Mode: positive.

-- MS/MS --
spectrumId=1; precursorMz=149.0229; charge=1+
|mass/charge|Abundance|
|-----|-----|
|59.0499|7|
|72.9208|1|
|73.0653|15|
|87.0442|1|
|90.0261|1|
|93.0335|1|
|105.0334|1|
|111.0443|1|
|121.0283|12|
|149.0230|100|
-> Composition C8H5O3+; not identified further. Observed at 533 s.

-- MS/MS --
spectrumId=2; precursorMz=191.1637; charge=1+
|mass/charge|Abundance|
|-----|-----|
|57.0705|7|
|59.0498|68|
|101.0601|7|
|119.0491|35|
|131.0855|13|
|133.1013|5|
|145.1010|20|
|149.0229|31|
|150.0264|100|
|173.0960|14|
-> Ion formula probably C10H23O3+. Much of the strong signal is not assigned to this ion. Observed at 530 s.

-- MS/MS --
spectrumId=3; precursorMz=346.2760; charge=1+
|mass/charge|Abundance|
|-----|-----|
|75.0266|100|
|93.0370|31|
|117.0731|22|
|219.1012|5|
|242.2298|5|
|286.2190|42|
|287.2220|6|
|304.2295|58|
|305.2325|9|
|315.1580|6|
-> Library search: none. Tentative formulas, best first: C19H40NO2S+ (score 0.29, explains 68%). Precursor loses C3H6 to 304.2295. Observed at 531 s.

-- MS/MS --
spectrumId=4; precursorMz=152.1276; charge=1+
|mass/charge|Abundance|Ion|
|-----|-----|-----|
|59.0498|15|C3H7O+ (loss of C3H11NO2)|
|73.0652|100|C4H9O+ (loss of C2H9NO2)|
|88.0045|4||
|89.0599|55|C4H9O2+ (loss of C2H9NO)|
|93.0702|4||
|111.0443|5||
|115.9641|4||
|117.0907|13|C6H13O2+ (loss of H2O + NH3)|
|125.0599|4||
|135.1011|36|C6H15O3+ (loss of NH3)|
-> Tentatively 2-(2-Ethoxyethoxy)ethanol, CCOCCOCCO or a related isomer (C6H14O3, [M+NH4]+). Class: Organooxygen compounds. Confidence 0.51. Observed at 524 s.
Possible structures for C6H14O3 [M+NH4]+ (probability): 2-(2-Ethoxyethoxy)ethanol, CCOCCOCCO: 50%; none of these: 50%

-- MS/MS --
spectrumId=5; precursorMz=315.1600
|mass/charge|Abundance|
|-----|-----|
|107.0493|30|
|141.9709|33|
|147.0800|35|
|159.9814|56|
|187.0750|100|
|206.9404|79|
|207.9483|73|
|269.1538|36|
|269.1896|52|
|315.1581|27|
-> Composition C19H23O4+; not identified further. A better scan would help confirm this. Much of the strong signal is not assigned to this ion. Observed at 534 s.

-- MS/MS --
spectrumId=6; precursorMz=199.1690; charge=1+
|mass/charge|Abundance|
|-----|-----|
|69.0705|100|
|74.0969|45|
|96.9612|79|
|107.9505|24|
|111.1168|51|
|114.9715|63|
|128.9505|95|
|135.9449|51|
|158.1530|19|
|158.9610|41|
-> Ion C12H23O2+, likely [M+H]+ of C12H22O2; structure open. Much of the strong signal is not assigned to this ion. Observed at 537 s.

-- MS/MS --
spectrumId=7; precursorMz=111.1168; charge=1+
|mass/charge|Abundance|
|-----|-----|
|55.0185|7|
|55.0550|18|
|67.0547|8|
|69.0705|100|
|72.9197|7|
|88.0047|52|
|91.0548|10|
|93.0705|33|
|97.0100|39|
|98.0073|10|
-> Composition C8H15+; not identified further. Observed at 526 s.

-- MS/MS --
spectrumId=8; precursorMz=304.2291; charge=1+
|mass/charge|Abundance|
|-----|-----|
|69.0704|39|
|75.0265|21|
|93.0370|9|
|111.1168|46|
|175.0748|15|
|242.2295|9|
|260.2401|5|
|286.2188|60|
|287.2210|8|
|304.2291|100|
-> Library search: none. Tentative formulas, best first: C16H34NO2S+ (score 0.43, explains 70%). Precursor loses H2O to 286.2188. Low-mass fragments fit 111.1168 C8H15+, 69.0704 C5H9+. Observed at 526 s.

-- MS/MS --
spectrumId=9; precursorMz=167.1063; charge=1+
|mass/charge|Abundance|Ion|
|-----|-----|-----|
|59.0498|25|C3H7O+|
|73.0653|76|C4H9O+ (loss of C6H6O)|
|89.0600|74||
|107.0856|41|C8H11+ (loss of C2H4O2)|
|111.0207|64||
|121.1012|47|C9H13+ (loss of CH2O2)|
|149.0230|100||
|149.0959|39|C10H13O+ (loss of H2O)|
|151.0958|38||
|167.1073|41|precursor|
-> Composition C10H15O2+; not identified further. Confidence 1.00. Observed at 524 s.

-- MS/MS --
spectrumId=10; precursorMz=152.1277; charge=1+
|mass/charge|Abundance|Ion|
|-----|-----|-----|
|59.0498|16|C3H7O+ (loss of C3H11NO2)|
|73.0653|100|C4H9O+ (loss of C2H9NO2)|
|88.0044|6||
|89.0600|51|C4H9O2+ (loss of C2H9NO)|
|93.0701|4||
|97.0653|3||
|111.0443|4||
|115.9638|5||
|117.0910|14|C6H13O2+ (loss of H2O + NH3)|
|135.1013|35|C6H15O3+ (loss of NH3)|
-> Tentatively 2-(2-Ethoxyethoxy)ethanol, CCOCCOCCO or a related isomer (C6H14O3, [M+NH4]+). Confidence 0.51. Observed at 537 s.
Possible structures for C6H14O3 [M+NH4]+ (probability): 2-(2-Ethoxyethoxy)ethanol, CCOCCOCCO: 50%; none of these: 50%

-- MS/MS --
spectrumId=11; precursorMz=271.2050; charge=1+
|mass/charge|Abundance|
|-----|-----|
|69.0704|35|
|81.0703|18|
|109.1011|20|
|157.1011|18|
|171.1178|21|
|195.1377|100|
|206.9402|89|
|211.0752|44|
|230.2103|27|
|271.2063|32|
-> Ion formula probably C19H27O+. Much of the strong signal is not assigned to this ion. Observed at 528 s.

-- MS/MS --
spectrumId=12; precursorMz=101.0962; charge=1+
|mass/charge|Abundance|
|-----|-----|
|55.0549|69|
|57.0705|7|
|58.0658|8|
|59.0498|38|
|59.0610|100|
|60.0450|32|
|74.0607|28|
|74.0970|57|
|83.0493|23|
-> Ion C6H13O+, likely [M+H]+ of C6H12O; structure open. Observed at 531 s.

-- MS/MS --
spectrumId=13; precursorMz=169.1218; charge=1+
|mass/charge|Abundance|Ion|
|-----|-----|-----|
|81.0701|30|C6H9+ (loss of C4H8O2)|
|93.0702|24|C7H9+ (loss of C3H8O2)|
|96.9611|32||
|107.0856|31|C8H11+ (loss of C2H6O2)|
|109.0648|21|C7H9O+ (loss of C3H8O)|
|109.1012|28|C8H13+ (loss of C2H4O2)|
|114.9715|21||
|123.1167|37|C9H15+ (loss of CH2O2)|
|128.9506|100||
|133.1008|20|C10H13+ (loss of 2 H2O)|
-> Ion C10H17O2+, likely [M+H]+ of C10H16O2; structure open. Confidence 0.95. Observed at 535 s.

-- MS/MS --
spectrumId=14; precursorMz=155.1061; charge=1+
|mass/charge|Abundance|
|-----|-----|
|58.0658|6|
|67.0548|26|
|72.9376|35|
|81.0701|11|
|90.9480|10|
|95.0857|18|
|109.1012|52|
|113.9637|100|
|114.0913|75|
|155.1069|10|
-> Ion C9H15O2+, likely [M+H]+ of C9H14O2; structure open. Much of the strong signal is not assigned to this ion. Observed at 536 s.

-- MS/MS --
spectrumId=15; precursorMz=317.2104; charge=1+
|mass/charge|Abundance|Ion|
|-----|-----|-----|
|107.0493|100|C7H7O+|
|117.0699|49|C9H9+|
|143.9692|45||
|159.1166|75|C12H15+|
|161.9795|73||
|197.1325|49|C15H17+|
|208.9379|97||
|209.9463|78||
|211.1474|70|C16H19+|
|253.1947|83|C19H25+ (loss of CH2O2 + H2O)|
-> Ion C20H29O3+, likely [M+H]+ of C20H28O3; structure open. Confidence 0.75. Observed at 534 s.
Possible structures for C20H28O3 [M+H]+ (probability): CC(C)(O)c1ccc2c(c1)CCC1C(C)(C(=O)O)CCCC21C: 14%; CC(C)c1ccc2c(c1)C(O)CC1C(C)(C(=O)O)CCCC21C: 4%; none of these: 82%

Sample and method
Listed for the study as a whole: Bacteria, Fungi
MS platform: Q Exactive Plus
Preparation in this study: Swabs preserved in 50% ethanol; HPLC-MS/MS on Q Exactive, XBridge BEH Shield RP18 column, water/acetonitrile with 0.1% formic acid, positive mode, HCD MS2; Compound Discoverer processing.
Material: building material coupon swab
Setting: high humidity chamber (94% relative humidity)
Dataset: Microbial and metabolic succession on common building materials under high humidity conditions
Tags: metabolomics, built environment
MassIVE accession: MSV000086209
